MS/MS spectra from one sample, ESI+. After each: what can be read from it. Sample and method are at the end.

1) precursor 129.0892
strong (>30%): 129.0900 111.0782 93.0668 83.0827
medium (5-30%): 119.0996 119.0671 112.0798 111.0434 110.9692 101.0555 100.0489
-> Mass differences fit H2O to 111.0782, 2 H2O to 93.0668, CH2O2 to 83.0827. Retention time: 2.2 min.

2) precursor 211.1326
strong (>30%): 149.0596 [C9H9O2+] 105.0319
medium (5-30%): 211.1337 [C12H19O3+ (precursor)] 195.1102 193.0506 168.9926 163.0737 [C10H11O2+] 153.0481 151.1176 150.0644 149.9774 116.0005 109.0633
weak (<5%): 196.0943 194.1174 193.1216 [C12H17O2+] 189.1341 180.0308 179.0107 176.0444 169.1194 158.9895 155.9712 153.0849 150.8599 143.0862 139.9976 137.0614 107.0509 103.0254 93.0189 91.0516 88.8657
-> C12H19O3+; most likely C12H18O3 as [M+H]+. No structure assigned. This scan alone may not settle the call. Estimated probability 0.78. Retention time: 2.2 min.
Possible structures for C12H18O3 [M+H]+ (probability): CC(=O)C=CC1C2(C)CC(O)CC1(C)O2, p=10% | none of these, p=90%

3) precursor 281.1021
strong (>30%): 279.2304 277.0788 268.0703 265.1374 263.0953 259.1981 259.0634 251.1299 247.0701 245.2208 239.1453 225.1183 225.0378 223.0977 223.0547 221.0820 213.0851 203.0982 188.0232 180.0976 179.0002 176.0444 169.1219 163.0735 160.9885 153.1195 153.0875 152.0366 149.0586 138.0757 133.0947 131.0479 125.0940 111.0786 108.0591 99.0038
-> Tentative composition C14H17O6+. This scan alone may not settle the call. Some main peaks are unassigned, so the spectrum may be mixed. Retention time: 2.3 min.

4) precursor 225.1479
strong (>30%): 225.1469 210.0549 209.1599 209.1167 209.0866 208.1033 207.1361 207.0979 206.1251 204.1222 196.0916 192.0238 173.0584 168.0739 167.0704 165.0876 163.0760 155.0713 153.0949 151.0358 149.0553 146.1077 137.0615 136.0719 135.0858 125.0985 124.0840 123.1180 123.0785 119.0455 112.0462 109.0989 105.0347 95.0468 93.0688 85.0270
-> Ion formula C13H21O3+; adduct and structure open. This scan alone may not settle the call. Some main peaks are unassigned, so the spectrum may be mixed. Retention time: 2.3 min.

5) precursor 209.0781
strong (>30%): 209.0783 [C9H14NaO4+ (precursor)] 149.0590 [C9H9O2+]
medium (5-30%): 207.2581 199.0589 193.0885 193.0526 192.8758 191.1817 191.1350 191.1074 190.0839 181.0830 [C8H14NaO3+] 181.0591 176.1340 175.1145 168.0945 167.1445 167.1062 167.0703 [C9H11O3+] 167.0446 166.1005 165.0861 153.0900 151.1143 151.0636 140.0799 133.0648 [C9H9O+] 109.0636 [C7H9O+] 108.0404 107.9516 105.0321 [C7H5O+] 99.0453 95.0448 86.9960
weak (<5%): 194.0533 141.0509 [C5H10NaO3+]
-> Tentative composition C9H14NaO4+. This scan alone may not settle the call. Estimated probability 0.83. Retention time: 2.3 min.

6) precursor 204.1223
strong (>30%): 187.0950 [C9H15O4+] 169.0861 [C9H13O3+] 151.0747 [C9H11O2+] 123.0792 [C8H11O+]
medium (5-30%): 204.1207 [C9H18NO4+ (precursor)] 189.0997 189.0794 188.1000 188.0694 187.1371 187.0241 186.1497 185.1151 180.0228 172.1207 171.1122 170.0952 167.1062 163.0683 157.0803 153.0850 152.0807 151.1041 145.0666 143.9888 141.0876 125.0579 109.0615 105.0713 105.0305 97.9661 95.0856 [C7H11+]
weak (<5%): 169.8231
-> Tentative composition C9H18NO4+. Estimated probability 0.81. Retention time: 2.3 min.

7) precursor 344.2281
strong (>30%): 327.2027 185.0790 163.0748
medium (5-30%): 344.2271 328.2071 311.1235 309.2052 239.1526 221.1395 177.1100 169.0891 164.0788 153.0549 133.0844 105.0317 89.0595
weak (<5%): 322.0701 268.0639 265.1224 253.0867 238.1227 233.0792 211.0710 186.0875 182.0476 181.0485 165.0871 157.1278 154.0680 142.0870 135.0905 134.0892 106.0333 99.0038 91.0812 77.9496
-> Tentative composition C14H34NO8+. This scan alone may not settle the call. Retention time: 2.4 min.

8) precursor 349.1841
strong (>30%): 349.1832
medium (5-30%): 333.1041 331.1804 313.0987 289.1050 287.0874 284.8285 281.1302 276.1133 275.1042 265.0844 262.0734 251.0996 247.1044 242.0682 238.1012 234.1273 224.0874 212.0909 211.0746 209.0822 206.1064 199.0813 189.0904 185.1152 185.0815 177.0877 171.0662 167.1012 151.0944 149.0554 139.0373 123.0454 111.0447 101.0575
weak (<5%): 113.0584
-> Ion formula C14H30NaO8+; adduct and structure open. This ion alone may not settle the call. Retention time: 2.4 min.

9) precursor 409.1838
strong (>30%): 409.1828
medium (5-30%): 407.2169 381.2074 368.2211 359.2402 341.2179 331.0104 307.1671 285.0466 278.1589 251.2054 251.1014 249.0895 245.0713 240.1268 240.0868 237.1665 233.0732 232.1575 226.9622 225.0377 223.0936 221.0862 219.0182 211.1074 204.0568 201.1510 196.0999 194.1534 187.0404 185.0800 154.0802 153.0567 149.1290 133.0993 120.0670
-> Tentative composition C19H30NaO8+. This ion alone may not settle the call. Retention time: 2.4 min.

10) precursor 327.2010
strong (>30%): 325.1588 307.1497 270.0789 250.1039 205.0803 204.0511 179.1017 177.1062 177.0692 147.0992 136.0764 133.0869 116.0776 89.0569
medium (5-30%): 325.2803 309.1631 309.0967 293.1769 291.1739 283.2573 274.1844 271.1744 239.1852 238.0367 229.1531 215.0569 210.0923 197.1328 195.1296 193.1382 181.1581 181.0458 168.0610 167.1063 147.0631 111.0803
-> Tentative composition C14H31O8+. Some main peaks are unassigned, so the spectrum may be mixed. Retention time: 2.4 min.

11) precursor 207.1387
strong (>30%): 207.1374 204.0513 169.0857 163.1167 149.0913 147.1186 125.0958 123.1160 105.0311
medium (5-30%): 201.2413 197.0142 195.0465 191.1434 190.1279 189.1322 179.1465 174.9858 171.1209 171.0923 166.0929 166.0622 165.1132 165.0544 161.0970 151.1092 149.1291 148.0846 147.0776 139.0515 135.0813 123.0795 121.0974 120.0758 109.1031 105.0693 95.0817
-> Ion formula C13H19O2+; adduct and structure open. Some main peaks are unassigned, so the spectrum may be mixed. Retention time: 2.4 min.

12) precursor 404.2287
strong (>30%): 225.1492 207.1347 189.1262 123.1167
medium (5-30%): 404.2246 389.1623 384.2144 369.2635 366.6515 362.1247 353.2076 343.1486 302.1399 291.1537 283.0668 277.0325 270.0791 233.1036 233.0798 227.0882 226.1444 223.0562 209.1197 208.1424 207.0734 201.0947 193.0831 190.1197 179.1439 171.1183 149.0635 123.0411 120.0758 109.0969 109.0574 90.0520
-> Tentative composition C19H34NO8+. Some main peaks are unassigned, so the spectrum may be mixed. Retention time: 2.4 min.

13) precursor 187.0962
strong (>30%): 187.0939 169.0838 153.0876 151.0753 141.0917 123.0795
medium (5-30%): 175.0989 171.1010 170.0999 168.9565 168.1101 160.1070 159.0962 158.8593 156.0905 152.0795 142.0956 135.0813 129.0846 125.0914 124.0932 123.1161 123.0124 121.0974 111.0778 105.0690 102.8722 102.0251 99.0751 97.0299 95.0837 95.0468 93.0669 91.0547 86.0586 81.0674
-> Mass differences fit H2O to 169.0838, 2 H2O to 151.0753, CH2O2 + H2O to 123.0795. Retention time: 2.4 min.

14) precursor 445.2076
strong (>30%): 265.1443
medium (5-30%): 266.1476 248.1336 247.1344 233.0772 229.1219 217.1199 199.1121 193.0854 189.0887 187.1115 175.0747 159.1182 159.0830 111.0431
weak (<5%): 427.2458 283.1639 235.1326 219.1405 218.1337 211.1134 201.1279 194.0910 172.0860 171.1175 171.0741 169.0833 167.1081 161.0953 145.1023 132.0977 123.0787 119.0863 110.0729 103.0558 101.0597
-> Ion formula C21H33O10+; adduct and structure open. This scan alone may not settle the call. Retention time: 2.5 min.

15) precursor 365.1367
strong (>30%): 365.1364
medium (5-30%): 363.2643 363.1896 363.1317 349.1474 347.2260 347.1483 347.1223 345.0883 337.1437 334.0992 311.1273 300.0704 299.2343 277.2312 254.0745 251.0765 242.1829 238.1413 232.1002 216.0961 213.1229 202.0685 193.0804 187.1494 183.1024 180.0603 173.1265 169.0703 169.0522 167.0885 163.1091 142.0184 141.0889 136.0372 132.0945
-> Ion formula C20H22NaO5+; adduct and structure open. This ion alone may not settle the call. Retention time: 2.5 min.

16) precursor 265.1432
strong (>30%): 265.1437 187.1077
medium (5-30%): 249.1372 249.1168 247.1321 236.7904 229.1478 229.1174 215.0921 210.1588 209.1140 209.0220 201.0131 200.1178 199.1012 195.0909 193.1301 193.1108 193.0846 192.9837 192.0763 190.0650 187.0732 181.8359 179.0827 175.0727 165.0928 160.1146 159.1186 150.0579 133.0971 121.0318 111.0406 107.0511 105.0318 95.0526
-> Tentative composition C15H21O4+. Some main peaks are unassigned, so the spectrum may be mixed. Retention time: 2.5 min.

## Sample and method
Organism: Homo sapiens
Acquired on: maXis
Preparation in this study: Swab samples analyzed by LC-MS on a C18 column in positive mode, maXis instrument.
Sample metadata: method: C18 column, positive mode, maXis; material: skin swab, foot
Title: Surferbiome London
Repository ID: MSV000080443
